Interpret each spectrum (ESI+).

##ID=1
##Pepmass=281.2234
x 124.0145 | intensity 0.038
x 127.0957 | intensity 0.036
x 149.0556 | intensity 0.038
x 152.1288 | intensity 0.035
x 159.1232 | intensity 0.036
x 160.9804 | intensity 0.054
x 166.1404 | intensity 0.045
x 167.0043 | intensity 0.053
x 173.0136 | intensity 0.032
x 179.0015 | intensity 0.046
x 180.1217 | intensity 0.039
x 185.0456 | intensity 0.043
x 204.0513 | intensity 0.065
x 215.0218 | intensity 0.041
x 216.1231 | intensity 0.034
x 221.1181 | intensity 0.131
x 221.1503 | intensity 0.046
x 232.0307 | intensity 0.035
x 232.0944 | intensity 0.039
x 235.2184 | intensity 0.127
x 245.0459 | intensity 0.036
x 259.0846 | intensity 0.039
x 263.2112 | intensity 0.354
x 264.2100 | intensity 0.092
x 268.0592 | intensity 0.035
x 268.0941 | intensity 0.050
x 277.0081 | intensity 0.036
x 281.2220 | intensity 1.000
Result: Ion formula C16H29N2O2+; adduct and structure open. This scan alone may not settle the call. Retention 3.5 min.

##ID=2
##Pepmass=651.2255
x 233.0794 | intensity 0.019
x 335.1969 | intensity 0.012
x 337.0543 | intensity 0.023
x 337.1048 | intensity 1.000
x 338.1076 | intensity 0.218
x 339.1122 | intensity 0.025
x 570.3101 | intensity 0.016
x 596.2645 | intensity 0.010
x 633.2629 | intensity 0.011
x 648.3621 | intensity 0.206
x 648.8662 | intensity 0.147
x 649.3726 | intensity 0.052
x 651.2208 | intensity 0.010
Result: Formula candidates: C29H40NaO15+ 0.53. The first would be C29H40O15 as [M+Na]+. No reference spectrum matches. Retention 3.5 min.

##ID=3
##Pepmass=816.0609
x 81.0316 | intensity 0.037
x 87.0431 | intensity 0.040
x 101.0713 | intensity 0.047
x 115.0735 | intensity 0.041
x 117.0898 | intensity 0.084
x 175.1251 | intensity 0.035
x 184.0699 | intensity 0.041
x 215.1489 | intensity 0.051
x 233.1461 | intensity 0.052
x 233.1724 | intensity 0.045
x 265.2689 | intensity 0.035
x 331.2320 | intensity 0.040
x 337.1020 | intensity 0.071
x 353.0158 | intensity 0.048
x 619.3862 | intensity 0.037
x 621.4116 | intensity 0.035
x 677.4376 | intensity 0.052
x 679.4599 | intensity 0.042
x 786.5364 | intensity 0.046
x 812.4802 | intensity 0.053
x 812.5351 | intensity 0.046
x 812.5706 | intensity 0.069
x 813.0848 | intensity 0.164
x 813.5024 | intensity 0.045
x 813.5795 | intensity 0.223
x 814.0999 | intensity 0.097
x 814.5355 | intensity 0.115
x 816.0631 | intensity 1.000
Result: Low-mass fragments fit 101.0713 C4H9N2O+, 87.0431 C4H7O2+. No formula scored well. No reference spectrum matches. Retention 8.7 min.

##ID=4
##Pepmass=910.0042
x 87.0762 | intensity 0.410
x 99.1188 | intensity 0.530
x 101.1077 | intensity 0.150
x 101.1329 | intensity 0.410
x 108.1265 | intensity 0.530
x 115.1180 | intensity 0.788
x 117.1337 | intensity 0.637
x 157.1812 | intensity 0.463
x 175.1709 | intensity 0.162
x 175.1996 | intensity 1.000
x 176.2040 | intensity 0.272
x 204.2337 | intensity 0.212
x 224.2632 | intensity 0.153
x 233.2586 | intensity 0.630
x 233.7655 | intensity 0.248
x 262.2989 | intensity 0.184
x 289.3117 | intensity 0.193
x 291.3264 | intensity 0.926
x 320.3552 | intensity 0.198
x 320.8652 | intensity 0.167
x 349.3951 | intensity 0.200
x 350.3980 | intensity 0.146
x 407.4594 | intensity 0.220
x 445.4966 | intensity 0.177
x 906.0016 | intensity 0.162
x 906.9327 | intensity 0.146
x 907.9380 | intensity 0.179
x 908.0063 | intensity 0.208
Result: Low-mass fragments fit 101.1329 C7H17+, 101.1077 C5H13N2+. No formula scored well. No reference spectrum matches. Retention 9.6 min.

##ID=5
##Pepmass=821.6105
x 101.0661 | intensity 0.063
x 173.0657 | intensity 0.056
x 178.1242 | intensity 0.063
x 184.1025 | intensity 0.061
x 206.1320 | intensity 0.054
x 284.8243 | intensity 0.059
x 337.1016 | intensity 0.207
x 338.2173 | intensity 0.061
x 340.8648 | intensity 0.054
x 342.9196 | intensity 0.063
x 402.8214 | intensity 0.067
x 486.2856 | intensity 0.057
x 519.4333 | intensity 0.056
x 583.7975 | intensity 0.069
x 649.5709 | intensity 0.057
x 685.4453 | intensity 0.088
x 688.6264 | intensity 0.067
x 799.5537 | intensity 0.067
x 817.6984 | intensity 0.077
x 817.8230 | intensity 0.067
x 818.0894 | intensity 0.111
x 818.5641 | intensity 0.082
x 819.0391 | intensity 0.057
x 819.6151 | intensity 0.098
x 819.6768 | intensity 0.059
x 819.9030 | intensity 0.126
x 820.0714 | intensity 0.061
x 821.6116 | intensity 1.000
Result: Best ion formula, uncertain: C46H86NaO10+. Another ion of the same compound would help confirm this. Retention 10.0 min.

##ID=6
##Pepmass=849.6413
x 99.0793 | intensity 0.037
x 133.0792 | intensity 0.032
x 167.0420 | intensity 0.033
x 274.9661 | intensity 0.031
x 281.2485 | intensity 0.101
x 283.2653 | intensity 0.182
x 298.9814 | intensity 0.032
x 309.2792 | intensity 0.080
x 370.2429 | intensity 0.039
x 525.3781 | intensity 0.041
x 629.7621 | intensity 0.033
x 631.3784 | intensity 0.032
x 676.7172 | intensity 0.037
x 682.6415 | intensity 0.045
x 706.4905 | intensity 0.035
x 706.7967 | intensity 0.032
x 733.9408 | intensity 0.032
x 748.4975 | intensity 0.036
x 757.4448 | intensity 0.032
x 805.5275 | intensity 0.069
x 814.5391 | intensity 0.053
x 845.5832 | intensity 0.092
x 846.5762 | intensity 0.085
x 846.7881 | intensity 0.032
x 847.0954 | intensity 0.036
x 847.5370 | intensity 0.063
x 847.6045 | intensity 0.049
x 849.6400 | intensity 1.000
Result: Best ion formula, uncertain: C48H90NaO10+. Another ion of the same compound would help confirm this. Retention 10.6 min.

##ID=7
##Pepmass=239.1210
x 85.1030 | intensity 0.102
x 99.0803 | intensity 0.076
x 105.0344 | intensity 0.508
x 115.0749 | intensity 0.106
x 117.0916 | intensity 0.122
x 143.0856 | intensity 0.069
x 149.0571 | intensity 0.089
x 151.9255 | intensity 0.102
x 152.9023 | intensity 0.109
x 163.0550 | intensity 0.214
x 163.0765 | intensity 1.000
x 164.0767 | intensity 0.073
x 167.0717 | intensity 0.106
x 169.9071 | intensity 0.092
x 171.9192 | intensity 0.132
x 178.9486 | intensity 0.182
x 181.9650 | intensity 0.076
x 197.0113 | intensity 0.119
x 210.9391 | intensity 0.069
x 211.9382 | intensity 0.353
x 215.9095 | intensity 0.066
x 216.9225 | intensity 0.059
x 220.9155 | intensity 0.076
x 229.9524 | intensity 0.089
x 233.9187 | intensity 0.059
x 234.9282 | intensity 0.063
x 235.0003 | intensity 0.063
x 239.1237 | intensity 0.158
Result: No formula scored well. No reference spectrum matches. Retention 11.7 min.

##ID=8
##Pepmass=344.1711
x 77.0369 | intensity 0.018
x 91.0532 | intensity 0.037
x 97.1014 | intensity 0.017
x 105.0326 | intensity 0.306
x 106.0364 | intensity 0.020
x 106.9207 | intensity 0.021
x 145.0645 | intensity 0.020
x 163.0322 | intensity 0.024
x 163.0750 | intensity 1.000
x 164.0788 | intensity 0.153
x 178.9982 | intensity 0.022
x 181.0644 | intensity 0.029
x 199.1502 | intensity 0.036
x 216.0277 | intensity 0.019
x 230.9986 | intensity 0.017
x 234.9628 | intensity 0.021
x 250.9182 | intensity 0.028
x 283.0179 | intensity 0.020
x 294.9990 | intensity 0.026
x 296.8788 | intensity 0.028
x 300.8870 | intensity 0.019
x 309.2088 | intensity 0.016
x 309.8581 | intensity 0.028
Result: Best ion formula, uncertain: C16H26NO7+. Retention 12.6 min.
Peak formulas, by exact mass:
105.0326 C7H5O+
163.0750 C10H11O2+

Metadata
Species: Homo sapiens
Acquired on: maXis
Study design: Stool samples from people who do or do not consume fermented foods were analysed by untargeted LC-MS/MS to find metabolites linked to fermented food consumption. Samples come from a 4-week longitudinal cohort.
Sample: material: feces
Data set: Danone fermentation study
